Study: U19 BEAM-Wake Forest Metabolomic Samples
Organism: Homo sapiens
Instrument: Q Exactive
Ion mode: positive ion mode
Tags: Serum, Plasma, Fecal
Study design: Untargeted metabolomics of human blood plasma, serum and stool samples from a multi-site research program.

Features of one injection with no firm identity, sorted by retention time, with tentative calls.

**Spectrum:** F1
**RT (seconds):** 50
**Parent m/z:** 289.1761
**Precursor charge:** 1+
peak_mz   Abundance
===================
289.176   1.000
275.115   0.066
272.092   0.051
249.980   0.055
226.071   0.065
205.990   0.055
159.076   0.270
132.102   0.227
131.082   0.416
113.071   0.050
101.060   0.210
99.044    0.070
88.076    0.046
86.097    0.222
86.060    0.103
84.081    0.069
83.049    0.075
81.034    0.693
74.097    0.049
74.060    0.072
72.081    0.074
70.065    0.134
Best ion formula, uncertain: C13H25N2O5+. This scan alone may not settle the call. Confidence 0.80.
Assigned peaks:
  m/z 70.065 C4H8N+
  m/z 72.081 C4H10N+
  m/z 74.060 C3H8NO+
  m/z 74.097 C4H12N+
  m/z 81.034 C5H5O+
  m/z 83.049 C5H7O+
  m/z 84.081 C5H10N+
  m/z 86.060 C4H8NO+
  m/z 86.097 C5H12N+
  m/z 88.076 C4H10NO+
  m/z 99.044 C5H7O2+ (C8H18N2O3 lost)
  m/z 101.060 C5H9O2+ (C8H16N2O3 lost)
  m/z 113.071 C5H9N2O+ (C8H16O4 lost)
  m/z 131.082 C5H11N2O2+ (C8H14O3 lost)
  m/z 132.102 C6H14NO2+ (C7H11NO3 lost)
  m/z 159.076 C6H11N2O3+ (C7H14O2 lost)
  m/z 289.176 C13H25N2O5+ (precursor)

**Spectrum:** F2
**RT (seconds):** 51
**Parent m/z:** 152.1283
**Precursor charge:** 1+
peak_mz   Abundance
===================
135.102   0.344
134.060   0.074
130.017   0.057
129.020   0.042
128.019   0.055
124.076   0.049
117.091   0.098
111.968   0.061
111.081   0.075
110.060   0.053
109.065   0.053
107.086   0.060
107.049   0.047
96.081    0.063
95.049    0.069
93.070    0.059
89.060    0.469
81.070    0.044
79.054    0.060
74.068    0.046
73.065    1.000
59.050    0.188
[M+NH4]+ of C6H14O3; best candidate, uncertain: 2-(2-Ethoxyethoxy)ethanol, CCOCCOCCO. Confidence 0.69.
Chance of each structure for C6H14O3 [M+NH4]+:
  2-(2-Ethoxyethoxy)ethanol, CCOCCOCCO, p=69%
  none of these, p=31%
Assigned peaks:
  m/z 59.050 C3H7O+ (C3H11NO2 lost)
  m/z 73.065 C4H9O+ (C2H9NO2 lost)
  m/z 81.070 C6H9+ (H9NO3 lost)
  m/z 89.060 C4H9O2+ (C2H9NO lost)
  m/z 117.091 C6H13O2+ (H2O + NH3 lost)
  m/z 135.102 C6H15O3+ (NH3 lost)

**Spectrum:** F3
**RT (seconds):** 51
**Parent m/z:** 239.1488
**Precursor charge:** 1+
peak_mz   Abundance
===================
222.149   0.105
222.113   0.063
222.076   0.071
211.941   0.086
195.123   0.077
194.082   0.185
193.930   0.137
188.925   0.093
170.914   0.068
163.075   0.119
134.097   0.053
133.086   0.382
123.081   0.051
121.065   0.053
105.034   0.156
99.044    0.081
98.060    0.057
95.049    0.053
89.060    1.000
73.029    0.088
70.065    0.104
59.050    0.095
Small ions: 134.097 C9H12N+, 133.086 C6H13O3+, 123.081 C8H11O+, 98.060 C5H8NO+, 89.060 C4H9O2+, 70.065 C4H8N+, 59.050 C3H7O+. Often a marker: 133.086 (polyethylene glycol unit), 89.060 (polyethylene glycol unit); isomers are possible. No confident formula. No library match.

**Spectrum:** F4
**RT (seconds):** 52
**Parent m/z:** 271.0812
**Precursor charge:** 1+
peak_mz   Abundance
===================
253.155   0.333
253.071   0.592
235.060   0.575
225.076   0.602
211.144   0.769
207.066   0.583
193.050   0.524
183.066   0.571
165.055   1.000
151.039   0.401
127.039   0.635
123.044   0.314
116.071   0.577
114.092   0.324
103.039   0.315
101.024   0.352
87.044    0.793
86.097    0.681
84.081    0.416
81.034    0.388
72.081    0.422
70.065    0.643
Losses from the precursor: H2O to 253.071, 2 H2O to 235.060, CH2O2 to 225.076, CH2O2 + H2O to 207.066. Small ions: 127.039 C6H7O3+, 123.044 C7H7O2+, 116.071 C5H10NO2+, 103.039 C4H7O3+, 101.024 C4H5O3+, 87.044 C4H7O2+, 84.081 C5H10N+, 81.034 C5H5O+, 70.065 C4H8N+. Often a marker: 84.081 (lysine or pipecolate immonium), 70.065 (proline immonium); isomers are possible. No confident formula. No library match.

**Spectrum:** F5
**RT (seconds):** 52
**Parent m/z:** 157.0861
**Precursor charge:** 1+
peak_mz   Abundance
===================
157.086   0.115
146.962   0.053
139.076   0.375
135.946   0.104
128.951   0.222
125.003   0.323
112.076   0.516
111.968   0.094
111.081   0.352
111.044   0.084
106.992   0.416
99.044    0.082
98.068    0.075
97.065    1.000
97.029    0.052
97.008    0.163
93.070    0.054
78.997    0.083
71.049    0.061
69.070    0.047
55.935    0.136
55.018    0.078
C8H13O3+; most likely C8H12O3 as [M+H]+. No structure assigned. Much of the strong signal is not assigned to this ion.

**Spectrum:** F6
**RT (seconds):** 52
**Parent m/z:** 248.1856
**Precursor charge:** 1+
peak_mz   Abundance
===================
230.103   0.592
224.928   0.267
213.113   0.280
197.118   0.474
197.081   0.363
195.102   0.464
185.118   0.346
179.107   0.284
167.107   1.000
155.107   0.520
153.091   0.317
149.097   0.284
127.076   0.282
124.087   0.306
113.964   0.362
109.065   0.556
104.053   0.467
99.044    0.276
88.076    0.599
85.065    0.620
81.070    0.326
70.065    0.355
Best ion formula, uncertain: C12H26NO4+. Confidence 0.56.
Assigned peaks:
  m/z 81.070 C6H9+ (C6H17NO4 lost)
  m/z 85.065 C5H9O+ (C7H17NO3 lost)
  m/z 99.044 C5H7O2+ (C7H19NO2 lost)
  m/z 109.065 C7H9O+ (C5H17NO3 lost)
  m/z 127.076 C7H11O2+ (C5H15NO2 lost)
  m/z 149.097 C10H13O+ (C2H13NO3 lost)
  m/z 153.091 C9H13O2+ (C3H13NO2 lost)
  m/z 155.107 C9H15O2+ (C3H11NO2 lost)
  m/z 167.107 C10H15O2+ (C2H11NO2 lost)
  m/z 185.118 C10H17O3+ (C2H9NO lost)

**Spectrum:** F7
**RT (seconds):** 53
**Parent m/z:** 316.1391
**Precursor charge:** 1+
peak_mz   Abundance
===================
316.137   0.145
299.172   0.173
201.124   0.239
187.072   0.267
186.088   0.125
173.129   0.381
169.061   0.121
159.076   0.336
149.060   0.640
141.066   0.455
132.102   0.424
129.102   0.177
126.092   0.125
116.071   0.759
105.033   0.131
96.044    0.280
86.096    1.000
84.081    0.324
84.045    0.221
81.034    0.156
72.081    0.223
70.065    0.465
Best ion formula, uncertain: C14H22NO7+. Another ion of the same compound would help confirm this. Confidence 0.67.
Assigned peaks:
  m/z 70.065 C4H8N+
  m/z 72.081 C4H10N+
  m/z 81.034 C5H5O+
  m/z 84.045 C4H6NO+
  m/z 84.081 C5H10N+
  m/z 86.096 C5H12N+
  m/z 96.044 C5H6NO+
  m/z 105.033 C7H5O+
  m/z 116.071 C5H10NO2+
  m/z 126.092 C7H12NO+ (C7H10O6 lost)
  m/z 132.102 C6H14NO2+ (C8H8O5 lost)
  m/z 149.060 C9H9O2+ (C5H13NO5 lost)
  m/z 316.137 C14H22NO7+ (precursor)

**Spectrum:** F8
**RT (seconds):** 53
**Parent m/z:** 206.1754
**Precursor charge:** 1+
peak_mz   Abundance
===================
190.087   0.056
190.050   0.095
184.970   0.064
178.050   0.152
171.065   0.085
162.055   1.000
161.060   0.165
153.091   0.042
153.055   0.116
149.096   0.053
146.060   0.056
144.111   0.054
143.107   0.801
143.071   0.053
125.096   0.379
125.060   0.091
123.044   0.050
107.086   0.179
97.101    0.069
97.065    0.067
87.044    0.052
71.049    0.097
C10H24NO3+; most likely C10H20O3 as [M+NH4]+. No structure assigned.

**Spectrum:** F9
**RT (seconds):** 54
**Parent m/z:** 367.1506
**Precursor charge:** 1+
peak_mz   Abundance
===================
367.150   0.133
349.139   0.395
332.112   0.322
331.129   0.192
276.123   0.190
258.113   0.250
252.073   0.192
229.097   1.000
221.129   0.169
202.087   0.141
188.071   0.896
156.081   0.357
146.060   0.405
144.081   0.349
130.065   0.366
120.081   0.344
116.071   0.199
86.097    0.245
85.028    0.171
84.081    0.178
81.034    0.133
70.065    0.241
Likely 1-beta-D-Glucopyranosyl-L-tryptophan, NC(Cc1cn(C2OC(CO)C(O)C(O)C2O)c2ccccc12)C(=O)O or a close isomer (C17H22N2O7, [M+H]+). Confidence 0.82.
Chance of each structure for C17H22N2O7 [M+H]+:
  Tryptophan 2-C-mannoside, NC(Cc1c(C2OC(CO)C(O)C(O)C2O)[nH]c2ccccc12)C(=O)O, p=30%
  1-beta-D-Glucopyranosyl-L-tryptophan, NC(Cc1cn(C2OC(CO)C(O)C(O)C2O)c2ccccc12)C(=O)O, p=22%
  O=C(O)C1Cc2c([nH]c3ccccc23)C(C(O)C(O)C(O)C(O)CO)N1, p=3%
  none of these, p=45%
Assigned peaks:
  m/z 70.065 C4H8N+
  m/z 81.034 C5H5O+
  m/z 84.081 C5H10N+
  m/z 85.028 C4H5O2+
  m/z 86.097 C5H12N+
  m/z 116.071 C5H10NO2+
  m/z 120.081 C8H10N+
  m/z 130.065 C9H8N+
  m/z 144.081 C10H10N+
  m/z 146.060 C9H8NO+
  m/z 156.081 C11H10N+
  m/z 188.071 C11H10NO2+ (C6H13NO5 lost)
  m/z 202.087 C12H12NO2+ (C5H11NO5 lost)
  m/z 221.129 C12H17N2O2+ (C5H6O5 lost)
  m/z 229.097 C13H13N2O2+ (C4H10O5 lost)
  m/z 258.113 C15H16NO3+ (C2H7NO4 lost)
  m/z 276.123 C15H18NO4+ (C2H5NO3 lost)
  m/z 331.129 C17H19N2O5+ (2 H2O lost)
  m/z 332.112 C17H18NO6+ (H2O + NH3 lost)
  m/z 349.139 C17H21N2O6+ (H2O lost)
  m/z 367.150 C17H23N2O7+ (precursor)

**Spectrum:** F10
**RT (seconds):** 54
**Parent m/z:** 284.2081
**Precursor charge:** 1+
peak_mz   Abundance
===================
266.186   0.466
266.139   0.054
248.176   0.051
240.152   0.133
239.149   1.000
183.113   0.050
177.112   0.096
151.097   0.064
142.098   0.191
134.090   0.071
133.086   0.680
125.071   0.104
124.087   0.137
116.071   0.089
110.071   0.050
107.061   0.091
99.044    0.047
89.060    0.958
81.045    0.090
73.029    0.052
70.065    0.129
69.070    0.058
Best ion formula, uncertain: C12H30NO6+. Confidence 0.65.
Assigned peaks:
  m/z 69.070 C5H9+
  m/z 73.029 C3H5O2+
  m/z 89.060 C4H9O2+ (C8H21NO4 lost)
  m/z 99.044 C5H7O2+ (C7H23NO4 lost)
  m/z 133.086 C6H13O3+ (C6H17NO3 lost)
  m/z 151.097 C6H15O4+ (C6H15NO2 lost)
  m/z 239.149 C10H23O6+ (C2H7N lost)

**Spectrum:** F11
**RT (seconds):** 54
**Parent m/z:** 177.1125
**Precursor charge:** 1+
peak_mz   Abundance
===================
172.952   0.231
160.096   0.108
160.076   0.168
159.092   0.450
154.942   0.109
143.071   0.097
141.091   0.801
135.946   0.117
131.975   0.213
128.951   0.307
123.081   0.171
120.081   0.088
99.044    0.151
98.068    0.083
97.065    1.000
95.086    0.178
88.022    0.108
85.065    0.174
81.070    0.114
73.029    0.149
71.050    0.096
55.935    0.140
Best ion formula, uncertain: C8H17O4+. Confidence 0.83.
Assigned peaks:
  m/z 71.050 C4H7O+ (C4H10O3 lost)
  m/z 73.029 C3H5O2+ (C5H12O2 lost)
  m/z 81.070 C6H9+ (C2H8O4 lost)
  m/z 85.065 C5H9O+ (C3H8O3 lost)
  m/z 95.086 C7H11+ (CH6O4 lost)
  m/z 97.065 C6H9O+ (C2H8O3 lost)
  m/z 99.044 C5H7O2+ (C3H10O2 lost)
  m/z 123.081 C8H11O+ (3 H2O lost)
  m/z 141.091 C8H13O2+ (2 H2O lost)
  m/z 143.071 C7H11O3+ (CH6O lost)

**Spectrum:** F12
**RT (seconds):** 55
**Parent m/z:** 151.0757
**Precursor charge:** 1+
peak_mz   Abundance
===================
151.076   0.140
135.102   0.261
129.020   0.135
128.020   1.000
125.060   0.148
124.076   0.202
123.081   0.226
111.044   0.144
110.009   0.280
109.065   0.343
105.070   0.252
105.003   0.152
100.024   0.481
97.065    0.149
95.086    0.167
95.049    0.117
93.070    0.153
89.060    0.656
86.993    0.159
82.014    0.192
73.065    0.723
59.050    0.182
C9H11O2+; most likely C9H10O2 as [M+H]+. No structure assigned.

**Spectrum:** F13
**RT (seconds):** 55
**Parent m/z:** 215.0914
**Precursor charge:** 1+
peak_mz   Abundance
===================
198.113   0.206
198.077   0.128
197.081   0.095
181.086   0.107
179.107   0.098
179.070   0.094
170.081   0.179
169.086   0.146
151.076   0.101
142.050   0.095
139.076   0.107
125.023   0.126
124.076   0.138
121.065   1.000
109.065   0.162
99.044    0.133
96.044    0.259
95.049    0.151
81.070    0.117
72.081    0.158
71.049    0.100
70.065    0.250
Losses from the precursor: CH2O2 to 169.086, CH2O2 + H2O to 151.076. Small ions: 170.081 C8H12NO3+, 169.086 C9H13O3+, 142.050 C6H8NO3+, 125.023 C6H5O3+, 124.076 C7H10NO+, 121.065 C8H9O+, 109.065 C7H9O+, 99.044 C5H7O2+, 96.044 C5H6NO+, 95.049 C6H7O+, 81.070 C6H9+, 72.081 C4H10N+, 71.049 C4H7O+, 70.065 C4H8N+. Often a marker: 70.065 (proline immonium); isomers are possible. No confident formula. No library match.

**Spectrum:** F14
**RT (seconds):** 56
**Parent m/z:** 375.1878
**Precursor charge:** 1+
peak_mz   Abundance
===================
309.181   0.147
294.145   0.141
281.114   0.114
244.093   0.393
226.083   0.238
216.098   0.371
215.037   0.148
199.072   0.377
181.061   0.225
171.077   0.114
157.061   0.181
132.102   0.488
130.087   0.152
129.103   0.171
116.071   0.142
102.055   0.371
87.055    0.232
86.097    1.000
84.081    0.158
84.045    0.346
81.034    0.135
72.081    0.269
Best ion formula, uncertain: C15H27N4O7+. Confidence 0.81.
Chance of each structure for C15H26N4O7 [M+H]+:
  Asn-Glu-Ile, CCC(C)C(NC(=O)C(CCC(=O)O)NC(=O)C(N)CC(N)=O)C(=O)O, p=12%
  Glu-Asn-Leu, CC(C)CC(NC(=O)C(CC(N)=O)NC(=O)C(N)CCC(=O)O)C(=O)O, p=8%
  Glu-Asn-Ile, CCC(C)C(NC(=O)C(CC(N)=O)NC(=O)C(N)CCC(=O)O)C(=O)O, p=5%
  Gln-Asp-Ile, CCC(C)C(NC(=O)C(CC(=O)O)NC(=O)C(N)CCC(N)=O)C(=O)O, p=5%
  CCC(C)C(NC(=O)C(CCC(=O)O)NC(=O)CNC(=O)CN)C(=O)O (in silico), p=4%
  none of these, p=66%
Assigned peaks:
  m/z 72.081 C4H10N+
  m/z 81.034 C5H5O+
  m/z 84.045 C4H6NO+
  m/z 84.081 C5H10N+
  m/z 86.097 C5H12N+
  m/z 87.055 C3H7N2O+
  m/z 102.055 C4H8NO2+
  m/z 116.071 C5H10NO2+
  m/z 129.103 C6H13N2O+
  m/z 130.087 C6H12NO2+
  m/z 132.102 C6H14NO2+
  m/z 157.061 C6H9N2O3+
  m/z 171.077 C7H11N2O3+
  m/z 181.061 C8H9N2O3+ (C7H18N2O4 lost)
  m/z 199.072 C8H11N2O4+ (C7H16N2O3 lost)
  m/z 216.098 C8H14N3O4+ (C7H13NO3 lost)
  m/z 226.083 C9H12N3O4+ (C6H15NO3 lost)
  m/z 244.093 C9H14N3O5+ (C6H13NO2 lost)
  m/z 281.114 C13H17N2O5+ (C2H10N2O2 lost)
  m/z 294.145 C14H20N3O4+ (CH7NO3 lost)

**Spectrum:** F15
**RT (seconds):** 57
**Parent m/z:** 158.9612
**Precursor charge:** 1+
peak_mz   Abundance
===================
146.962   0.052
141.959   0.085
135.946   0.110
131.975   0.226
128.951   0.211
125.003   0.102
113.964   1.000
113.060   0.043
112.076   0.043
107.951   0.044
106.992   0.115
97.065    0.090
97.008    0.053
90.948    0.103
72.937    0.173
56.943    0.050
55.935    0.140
Reads as inorganic or metal-containing ion. Confidence 0.80.
